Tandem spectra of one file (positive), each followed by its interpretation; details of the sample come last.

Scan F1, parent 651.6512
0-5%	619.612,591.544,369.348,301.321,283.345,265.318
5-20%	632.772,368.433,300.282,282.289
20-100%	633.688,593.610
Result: Likely inorganic or metal-containing ion. (p = 0.80). RT 23.9 min.

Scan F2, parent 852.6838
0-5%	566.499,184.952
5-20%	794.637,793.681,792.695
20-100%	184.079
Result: Ion formula probably C50H95NO7P+. This scan alone may not settle the call. RT 23.9 min.

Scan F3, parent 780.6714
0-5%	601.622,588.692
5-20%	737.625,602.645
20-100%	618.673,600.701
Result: Ion formula probably C47H90NO7+. This ion alone may not settle the call. Much of the strong signal is not assigned to this ion. RT 24.0 min.

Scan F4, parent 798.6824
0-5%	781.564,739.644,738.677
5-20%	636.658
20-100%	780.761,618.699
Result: The ion is C47H92NO8+. This scan alone may not settle the call. Much of the strong signal is not assigned to this ion. RT 24.0 min.

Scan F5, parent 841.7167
5-20%	782.715 [C48H97NO4P+ (loss of CHNO2)],781.762
20-100%	823.825,184.066
Result: Ion C49H98N2O6P+, likely [M+H]+ of C49H97N2O6P; structure open. This scan alone may not settle the call. (p = 0.86). RT 24.1 min.

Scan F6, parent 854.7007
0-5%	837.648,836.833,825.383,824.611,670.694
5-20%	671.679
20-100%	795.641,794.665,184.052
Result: Ion formula probably C50H97NO7P+. This scan alone may not settle the call. Much of the strong signal is not assigned to this ion. RT 24.1 min.

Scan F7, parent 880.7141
0-5%	871.971,861.728,850.710,697.710 [C45H93O4+ (loss of C7H6NO3P)],696.615,592.487,579.551,279.076
5-20%	862.753,821.646 [C49H90O7P+ (loss of C3H9N)],820.666
20-100%	184.028 [C8H9O3P+•]
Result: Ion formula probably C52H99NO7P+. This scan alone may not settle the call. (p = 0.73). RT 24.2 min.

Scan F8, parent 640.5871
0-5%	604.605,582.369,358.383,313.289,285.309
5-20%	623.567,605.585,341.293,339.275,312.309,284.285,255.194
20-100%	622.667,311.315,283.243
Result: Ion formula probably C39H78NO5+. This scan alone may not settle the call. RT 24.3 min.

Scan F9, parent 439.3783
5-20%	165.164 [C12H21+],97.101 [C7H13+]
20-100%	439.379 [precursor],183.175 [C12H23O+],123.117 [C9H15+],109.101 [C8H13+],95.085 [C7H11+]
Result: Ion formula probably C27H51O4+. Likely class: Glycerolipids. (p = 0.80). RT 24.4 min.

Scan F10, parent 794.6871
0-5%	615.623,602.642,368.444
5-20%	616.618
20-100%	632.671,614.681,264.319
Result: Ion formula probably C48H92NO7+. This scan alone may not settle the call. RT 24.4 min.

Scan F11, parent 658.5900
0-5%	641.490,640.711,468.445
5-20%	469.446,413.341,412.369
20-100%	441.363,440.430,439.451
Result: Ion formula probably C39H78NO6+. What was isolated is the M+2 isotope of that ion. RT 24.4 min.

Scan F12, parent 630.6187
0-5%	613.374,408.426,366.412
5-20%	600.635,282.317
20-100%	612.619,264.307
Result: Ion formula probably C42H80NO2+. This scan alone may not settle the call. Much of the strong signal is not assigned to this ion. RT 24.4 min.

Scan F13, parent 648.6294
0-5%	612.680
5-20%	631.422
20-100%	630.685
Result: The ion is C42H82NO3+. This scan alone may not settle the call. Much of the strong signal is not assigned to this ion. RT 24.4 min.

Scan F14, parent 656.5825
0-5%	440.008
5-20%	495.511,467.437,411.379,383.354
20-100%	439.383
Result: The ion is C39H78NO6+. RT 24.5 min.

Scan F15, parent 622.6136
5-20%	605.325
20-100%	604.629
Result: Ion formula probably C40H80NO3+. Much of the strong signal is not assigned to this ion. RT 24.5 min.

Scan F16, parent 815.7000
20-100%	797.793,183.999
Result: Ion formula probably C47H96N2O6P+. RT 24.5 min.

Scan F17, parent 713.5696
0-5%	569.486
5-20%	695.691,694.686,519.495,491.430 [C28H59O6+],411.359 [C27H48NaO+]
20-100%	541.440,513.428 [C32H58NaO3+],433.440
Result: The ion is C43H78NaO6+. This scan alone may not settle the call. (p = 0.97). RT 24.6 min.

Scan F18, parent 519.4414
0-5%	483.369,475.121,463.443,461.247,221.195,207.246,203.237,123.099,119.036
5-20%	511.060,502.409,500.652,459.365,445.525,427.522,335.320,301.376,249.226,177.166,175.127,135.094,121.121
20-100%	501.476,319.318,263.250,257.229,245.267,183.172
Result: The ion is C33H59O4+. This scan alone may not settle the call. RT 24.6 min.

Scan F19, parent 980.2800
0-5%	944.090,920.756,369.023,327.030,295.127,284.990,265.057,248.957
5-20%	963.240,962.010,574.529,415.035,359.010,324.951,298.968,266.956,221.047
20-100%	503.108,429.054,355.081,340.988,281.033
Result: Likely siloxane background ion. This scan alone may not settle the call. (p = 0.93). RT 24.7 min.

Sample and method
Species: Homo sapiens
Mass spectrometer: LTQ Velos ETD
This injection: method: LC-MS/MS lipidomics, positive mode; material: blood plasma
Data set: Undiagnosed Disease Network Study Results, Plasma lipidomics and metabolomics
